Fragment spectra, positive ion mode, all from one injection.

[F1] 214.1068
57.0337 5 C3H5O+ (loss of C7H11NO3)
57.0701 11 C4H9+ (loss of C6H7NO4)
81.0334 13 C5H5O+ (loss of C5H11NO3)
81.0698 12 C6H9+ (loss of C4H7NO4)
83.0490 7 C5H7O+ (loss of C5H9NO3)
85.0647 7 C5H9O+ (loss of C5H7NO3)
86.0963 4 C5H12N+ (loss of C5H4O4)
91.0541 4 C7H7+ (loss of C3H9NO4)
95.0490 9 C6H7O+ (loss of C4H9NO3)
95.0854 10 C7H11+ (loss of C3H5NO4)
99.0440 5 C5H7O2+ (loss of C5H9NO2)
105.0699 5 C8H9+ (loss of C2H7NO4)
111.0439 6 C6H7O2+ (loss of C4H9NO2)
121.0283 4 C7H5O2+ (loss of C3H11NO2)
123.0438 5 C7H7O2+ (loss of C3H9NO2)
123.0801 4 C8H11O+ (loss of C2H5NO3)
137.0594 6 C8H9O2+ (loss of C2H7NO2)
139.0388 8 C7H7O3+ (loss of C3H9NO)
139.0725 20
141.0545 9 C7H9O3+ (loss of C3H7NO)
151.0726 96
152.0756 7
153.0543 4 C8H9O3+ (loss of C2H7NO)
153.0882 6
155.0336 6 C7H7O4+ (loss of C3H9N)
155.0700 13 C8H11O3+ (loss of C2H5NO)
163.0724 21
169.0604 4
172.0965 100 C8H14NO3+ (loss of C2H2O)
173.1004 5
177.0544 6
179.0700 7 C10H11O3+ (loss of H2O + NH3)
181.0829 5
195.0986 6
197.0799 7 C10H13O4+ (loss of NH3)
214.1072 26 C10H16NO4+ precursor
Interpretation: Ion C10H16NO4+, likely [M+H]+ of C10H15NO4; structure open. RT 0.7 min.

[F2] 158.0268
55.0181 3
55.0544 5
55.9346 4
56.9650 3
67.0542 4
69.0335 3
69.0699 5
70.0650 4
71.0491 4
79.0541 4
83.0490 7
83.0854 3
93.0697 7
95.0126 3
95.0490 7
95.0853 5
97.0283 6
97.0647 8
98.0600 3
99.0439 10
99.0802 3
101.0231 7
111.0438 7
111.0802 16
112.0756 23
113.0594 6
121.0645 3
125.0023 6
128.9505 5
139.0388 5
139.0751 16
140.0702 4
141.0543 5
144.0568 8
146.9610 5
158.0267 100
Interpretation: Best ion formula, uncertain: C6H8NO2S+. This spectrum alone may not be enough to confirm it. RT 0.7 min.

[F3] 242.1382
57.0337 2
57.0701 3
67.0542 2
70.0651 4
75.0439 11 C3H7O2+ (loss of C9H13NO2)
81.0697 3
85.0646 3
95.0852 2
102.0912 4
117.0569 2
123.0438 100 C7H7O2+ (loss of C5H13NO2)
123.1162 2
124.0472 4
131.9741 3
132.0111 2
137.0592 3
143.0939 6
150.0371 9
153.0906 2
155.1175 2
159.9686 6
165.0905 4
177.9793 7
179.0700 2
183.0648 2
183.0990 2
193.1380 10
195.1127 3
196.0424 66
197.0456 5
197.0804 47 C10H13O4+ (loss of C2H7N)
201.0088 3
201.1118 2
224.0375 5
224.0912 2
242.1376 4 C12H20NO4+ precursor
Interpretation: Ion C12H20NO4+, likely [M+NH4]+ of C12H16O4; structure open. RT 0.6 min.

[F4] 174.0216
67.0542 2
85.0283 1
86.0962 1
91.0540 1
95.0489 2
99.0440 1
109.1010 4
112.0213 2
113.0231 5 C5H5O3+ (loss of CH3NS)
113.0595 1
129.9955 2
137.9999 1
147.0802 4
150.0139 2
156.0110 100 C6H6NO2S+ (loss of H2O)
157.0148 4
160.0514 4
174.0215 80 C6H8NO3S+ precursor
Interpretation: Best ion formula, uncertain: C6H8NO3S+. RT 0.6 min.
Candidates for C6H7NO3S [M+H]+, with the chance of each: 0.13 2-(1-hydroxyethyl)-1,3-thiazole-4-carboxylic acid, CC(O)c1nc(C(=O)O)cs1 | 0.87 something else

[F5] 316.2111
57.0701 2
67.0542 1
81.0697 1
83.0853 1
84.0807 3 C5H10N+
85.0646 4 C5H9O+
95.0489 1
99.0438 2
102.0912 6 C5H12NO+
115.0386 3 C5H7O3+
116.1066 2
121.0279 1
123.1166 5 C9H15+ (loss of C7H15NO5)
128.1067 1
144.0653 2
150.0370 1
159.0649 13 C7H11O4+ (loss of C9H19NO)
176.0914 20 C7H14NO4+ (loss of C9H16O)
177.0948 1
184.1692 2
196.0423 11
197.0454 1
206.0626 1
216.1226 65 C10H18NO4+ (loss of C6H12O)
217.1260 4
224.0363 1
242.0477 17
243.0503 1
252.0686 5
260.1491 1
298.0741 3
316.2109 100 C16H30NO5+ precursor
Interpretation: [M+H]+ of C16H29NO5; best candidate, uncertain: COC(=O)CCC(=O)OCCN1C(C)(C)CC(O)CC1(C)C. RT 0.6 min.
Candidates for C16H29NO5 [M+H]+, with the chance of each: 0.63 COC(=O)CCC(=O)OCCN1C(C)(C)CC(O)CC1(C)C | 0.06 C=C(CC(=O)OC)OOCCN1C(C)(C)CC(O)CC1(C)C | 0.03 COC(=O)CCC(=O)OCCN1C(C)(C)CCC(O)C1(C)C | 0.28 something else

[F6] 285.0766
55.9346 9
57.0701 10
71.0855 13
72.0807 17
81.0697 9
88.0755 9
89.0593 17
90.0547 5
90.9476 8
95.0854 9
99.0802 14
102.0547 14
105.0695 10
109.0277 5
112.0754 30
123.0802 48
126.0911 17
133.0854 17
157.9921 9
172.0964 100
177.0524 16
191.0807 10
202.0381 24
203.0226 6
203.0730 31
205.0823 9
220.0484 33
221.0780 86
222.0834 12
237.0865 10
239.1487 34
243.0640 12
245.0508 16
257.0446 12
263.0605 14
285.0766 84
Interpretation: Precursor loses C2H4 to 257.0446. Low-mass fragments fit 133.0854 C6H13O3+, 126.0911 C7H12NO+, 112.0754 C6H10NO+, 105.0695 C8H9+, 102.0547 C4H8NO2+, 99.0802 C6H11O+, 90.0547 C3H8NO2+, 89.0593 C4H9O2+, 88.0755 C4H10NO+, 81.0697 C6H9+, 72.0807 C4H10N+, 71.0855 C5H11+, 57.0701 C4H9+. Commonly read as 133.0854 (polyethylene glycol unit), 89.0593 (polyethylene glycol unit), though other structures fit. RT 0.7 min.

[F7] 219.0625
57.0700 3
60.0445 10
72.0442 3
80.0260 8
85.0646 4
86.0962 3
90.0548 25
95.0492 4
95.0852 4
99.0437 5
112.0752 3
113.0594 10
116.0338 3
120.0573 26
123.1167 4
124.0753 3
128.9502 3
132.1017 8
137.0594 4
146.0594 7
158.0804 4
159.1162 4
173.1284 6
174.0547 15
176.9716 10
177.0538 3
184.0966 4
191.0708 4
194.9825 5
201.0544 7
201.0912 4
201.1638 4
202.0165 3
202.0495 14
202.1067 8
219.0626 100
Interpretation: Low-mass fragments fit 116.0338 C4H6NO3+, 113.0594 C6H9O2+, 112.0752 C6H10NO+, 99.0437 C5H7O2+, 95.0852 C7H11+, 95.0492 C6H7O+, 90.0548 C3H8NO2+, 86.0962 C5H12N+, 85.0646 C5H9O+, 72.0442 C3H6NO+, 60.0445 C2H6NO+, 57.0700 C4H9+. RT 0.6 min.

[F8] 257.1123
60.0445 3
70.0286 5 C3H4NO+ (loss of C8H13NO4)
81.0697 2
89.0596 3
95.0490 2
100.0755 100 C5H10NO+ (loss of C6H7NO4)
101.0786 3
110.0235 2
112.0391 10 C5H6NO2+ (loss of C6H11NO3)
112.0755 2
114.0912 2
121.0281 3
136.0755 3
140.0703 3
141.0656 2
144.1015 7 C7H14NO2+ (loss of C4H3NO3)
151.0752 4
152.0700 5 C8H10NO2+ (loss of C3H7NO3)
154.0496 5 C7H8NO3+ (loss of C4H9NO2)
155.0804 2
157.9924 3
167.0551 4
169.0966 3
179.0692 2
179.0826 4
180.0653 12 C9H10NO3+ (loss of C2H7NO2)
194.0786 17
197.0938 6
198.0766 3
211.1075 15 C10H15N2O3+ (loss of CH2O2)
212.0374 52
221.0929 4
229.0853 3
239.1034 15
240.0320 2
257.1150 5 C11H17N2O5+ precursor
Interpretation: Best ion formula, uncertain: C11H17N2O5+. RT 0.7 min.

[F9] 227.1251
70.0651 9
84.0441 4
93.0696 3
109.0279 3
114.0912 6
116.0703 6
121.0282 4
121.0646 3
121.1008 3
139.0388 4
146.1172 2
149.0707 7
151.0391 5
151.0724 48 C7H12NaO2+ (loss of C3H8O2)
157.9920 8
163.0724 12
163.0863 3
163.9399 5
165.0880 100 C8H14NaO2+ (loss of C2H6O2)
166.0875 4
167.0813 4
167.1061 4 C10H15O2+ (loss of H5NaO2)
167.9766 3
181.0976 7
181.9505 4
185.0927 3
185.9871 9
190.0971 5
191.0808 3
195.0983 33 C9H16NaO3+ (loss of CH4O)
199.0194 11
208.1102 3
209.0923 20
209.1151 2
210.0758 3
227.1254 6 C10H20NaO4+ precursor
Interpretation: Best ion formula, uncertain: C10H20NaO4+. This ion alone may not settle the call. RT 0.6 min.

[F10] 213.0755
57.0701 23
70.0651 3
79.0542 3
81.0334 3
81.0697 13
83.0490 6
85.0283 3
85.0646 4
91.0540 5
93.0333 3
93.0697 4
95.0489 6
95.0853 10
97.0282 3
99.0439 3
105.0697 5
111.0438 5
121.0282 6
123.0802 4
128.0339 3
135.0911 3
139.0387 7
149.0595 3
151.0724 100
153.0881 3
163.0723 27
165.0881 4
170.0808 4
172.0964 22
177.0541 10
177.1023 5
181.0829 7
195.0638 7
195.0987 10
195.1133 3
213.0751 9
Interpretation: The ion is C10H13O5+. Some main peaks are unassigned, so the spectrum may be mixed. RT 0.6 min.

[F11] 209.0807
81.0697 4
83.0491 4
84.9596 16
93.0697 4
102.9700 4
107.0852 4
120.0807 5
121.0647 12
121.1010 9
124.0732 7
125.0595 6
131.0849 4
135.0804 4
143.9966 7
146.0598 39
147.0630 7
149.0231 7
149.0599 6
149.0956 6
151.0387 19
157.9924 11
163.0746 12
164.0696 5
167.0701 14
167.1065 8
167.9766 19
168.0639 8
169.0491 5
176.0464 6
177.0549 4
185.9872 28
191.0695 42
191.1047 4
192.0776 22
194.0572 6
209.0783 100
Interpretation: Precursor loses H2O to 191.0695, C2H2O to 167.0701, CH2O2 to 163.0746, C2H4O2 to 149.0599. Low-mass fragments fit 167.0701 C9H11O3+, 149.0956 C10H13O+, 135.0804 C9H11O+, 131.0849 C10H11+, 125.0595 C7H9O2+, 121.1010 C9H13+, 121.0647 C8H9O+, 107.0852 C8H11+, 93.0697 C7H9+, 83.0491 C5H7O+, 81.0697 C6H9+. RT 0.7 min.

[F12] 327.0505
55.0545 1 C4H7+
62.0602 4
69.0699 2 C5H9+
70.0650 1
71.0852 1 C5H11+
85.0282 1 C4H5O2+
86.0599 2
95.0489 1 C6H7O+
95.0854 1 C7H11+
99.0441 1
119.0461 1 C6H8NaO+
121.0260 6 C5H6NaO2+
121.1008 1 C9H13+
130.9772 4 C2H4NaO3S+ (loss of C10H12O4)
142.9769 1
152.0564 24
161.0924 1 C9H14NaO+ (loss of C3H2O6S)
167.1426 1
170.0007 5
183.0762 2
183.1015 2 C10H15O3+ (loss of C2HNaO4S)
199.0065 3 C8H7O4S+ (loss of C4H9NaO3)
203.0681 2 C10H12NaO3+ (loss of C2H4O4S)
219.0624 29 C10H12NaO4+ (loss of C2H4O3S)
221.0771 1 C10H14NaO4+ (loss of C2H2O3S)
226.0186 5
257.0449 9 C9H14NaO5S+ (loss of C3H2O2)
257.0680 1
265.0511 6
268.0370 7 C10H13NaO5S+•
275.0543 5
280.0632 1
285.0415 4 C12H13O6S+ (loss of H3NaO)
285.0771 5
298.0753 3
327.0500 100 C12H16NaO7S+ precursor
Interpretation: Ion C12H16NaO7S+, likely [M+Na]+ of C12H16O7S; structure open. RT 0.7 min.

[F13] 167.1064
55.0181 4 C3H3O+ (loss of C7H12O)
56.9650 3
67.0542 9 C5H7+ (loss of C5H8O2)
69.0699 6 C5H9+ (loss of C5H6O2)
79.0541 51 C6H7+ (loss of C4H8O2)
81.0334 3
81.0697 20 C6H9+ (loss of C4H6O2)
83.0489 5 C5H7O+ (loss of C5H8O)
84.9595 100
91.0541 5 C7H7+ (loss of C3H8O2)
93.0697 37 C7H9+ (loss of C3H6O2)
95.0853 7 C7H11+ (loss of C3H4O2)
96.0442 6
97.0646 18 C6H9O+ (loss of C4H6O)
102.9700 28
107.0489 6 C7H7O+ (loss of C3H8O)
107.0853 10 C8H11+ (loss of C2H4O2)
111.0438 21 C6H7O2+ (loss of C4H8)
120.0807 3
120.9806 17
121.0646 30 C8H9O+ (loss of C2H6O)
121.1009 81 C9H13+ (loss of CH2O2)
122.1042 5
123.0802 19 C8H11O+ (loss of C2H4O)
125.0595 60 C7H9O2+ (loss of C3H6)
125.9859 5
126.0546 3
131.0852 7 C10H11+ (loss of 2 H2O)
139.1115 3
140.0702 7
143.9964 12
144.9972 6
149.0599 5
149.0958 24 C10H13O+ (loss of H2O)
150.0542 7
167.1062 73 C10H15O2+ precursor
Interpretation: Ion C10H15O2+, likely [M+H]+ of C10H14O2; structure open. RT 0.6 min.
Candidates for C10H14O2 [M+H]+, with the chance of each: 0.20 Perillic acid, C=C(C)C1CC=C(C(=O)O)CC1 | 0.06 myrtenic acid, CC1(C)C2CC=C(C(=O)O)C1C2 | 0.74 something else

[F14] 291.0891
67.0542 9 C5H7+
77.0054 42 C2H5OS+
79.0541 19 C6H7+
81.0334 8 C5H5O+
81.0697 9 C6H9+
83.0488 8 C5H7O+
93.0333 9 C6H5O+ (loss of C6H14O5S)
94.0649 6
95.0489 48 C6H7O+ (loss of C6H12O5S)
95.0853 16 C7H11+ (loss of C5H8O6S)
97.0282 80 C5H5O2+ (loss of C7H14O4S)
105.0696 5 C8H9+ (loss of C4H10O6S)
107.0489 21 C7H7O+ (loss of C5H12O5S)
111.0437 8 C6H7O2+ (loss of C6H12O4S)
113.0594 11 C6H9O2+ (loss of C6H10O4S)
119.0488 11 C8H7O+ (loss of C4H12O5S)
121.0281 11 C7H5O2+ (loss of C5H14O4S)
121.0647 7 C8H9O+ (loss of C4H10O5S)
123.0438 7 C7H7O2+ (loss of C5H12O4S)
123.0800 16 C8H11O+ (loss of C4H8O5S)
125.0595 5 C7H9O2+ (loss of C5H10O4S)
133.0646 6 C9H9O+ (loss of C3H10O5S)
135.0438 19 C8H7O2+ (loss of C4H12O4S)
137.0594 11 C8H9O2+ (loss of C4H10O4S)
139.0387 100 C7H7O3+ (loss of C5H12O3S)
151.0752 7 C9H11O2+ (loss of C3H8O4S)
153.0542 13 C8H9O3+ (loss of C4H10O3S)
167.0334 5 C8H7O4+ (loss of C4H12O2S)
169.0489 5 C8H9O4+ (loss of C4H10O2S)
179.0700 10 C10H11O3+ (loss of C2H8O3S)
181.0856 10 C10H13O3+ (loss of C2H6O3S)
193.0492 5 C10H9O4+ (loss of C2H10O2S)
227.0706 15
245.1163 5
273.0793 6 C12H17O5S+ (loss of H2O)
273.1108 7
Interpretation: Ion C12H19O6S+, likely [M+H]+ of C12H18O6S; structure open. RT 0.7 min.

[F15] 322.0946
79.0541 20 C6H7+
83.0490 13 C5H7O+
86.0598 19 C4H8NO+
95.0490 48 C6H7O+
95.0854 13 C7H11+
97.0283 57 C5H5O2+
99.0435 12 C5H7O2+
101.0594 13 C5H9O2+
105.0695 11 C8H9+
107.0489 13 C7H7O+
113.0598 12 C6H9O2+
121.0279 12 C7H5O2+
135.0436 18 C8H7O2+ (loss of C4H13NO5S)
137.0211 19
137.0589 11 C8H9O2+ (loss of C4H11NO5S)
139.0389 100 C7H7O3+ (loss of C5H13NO4S)
139.0727 14
151.0726 36
153.0540 16 C8H9O3+ (loss of C4H11NO4S)
165.0653 7
179.0698 18 C10H11O3+ (loss of C2H9NO4S)
183.0985 22
207.1101 97
208.0626 13 C7H14NO4S+ (loss of C5H6O3)
208.0951 9
208.1137 15
212.9985 12
227.0129 18
257.0438 52
258.0073 10
258.0469 12
274.9978 20
275.0546 38
281.0237 93
299.0428 28
305.0686 15 C12H17O7S+ (loss of NH3)
Interpretation: Best ion formula, uncertain: C12H20NO7S+. This scan alone may not settle the call. RT 0.7 min.

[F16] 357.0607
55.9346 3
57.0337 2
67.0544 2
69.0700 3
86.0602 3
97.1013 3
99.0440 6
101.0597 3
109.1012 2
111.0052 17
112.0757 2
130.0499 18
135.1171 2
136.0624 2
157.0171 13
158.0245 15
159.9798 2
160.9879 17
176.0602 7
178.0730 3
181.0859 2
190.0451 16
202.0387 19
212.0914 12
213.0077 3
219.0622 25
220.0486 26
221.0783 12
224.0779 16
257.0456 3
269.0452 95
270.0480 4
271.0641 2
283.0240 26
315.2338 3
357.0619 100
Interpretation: Low-mass fragments fit 130.0499 C5H8NO3+, 99.0440 C5H7O2+. RT 0.7 min.

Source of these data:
Sample origin: Alternaria
Instrument: Q Exactive
Study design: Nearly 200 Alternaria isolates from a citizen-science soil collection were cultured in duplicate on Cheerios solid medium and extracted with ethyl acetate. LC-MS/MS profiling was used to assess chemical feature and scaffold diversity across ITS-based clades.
Time: 3 weeks
Extract: ethyl acetate
Material: fungal culture extract
Method: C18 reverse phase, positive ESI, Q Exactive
Dataset: Chemical and Genetic Fungal Diversity
Tags: LCMS, ALTERNARIA
MassIVE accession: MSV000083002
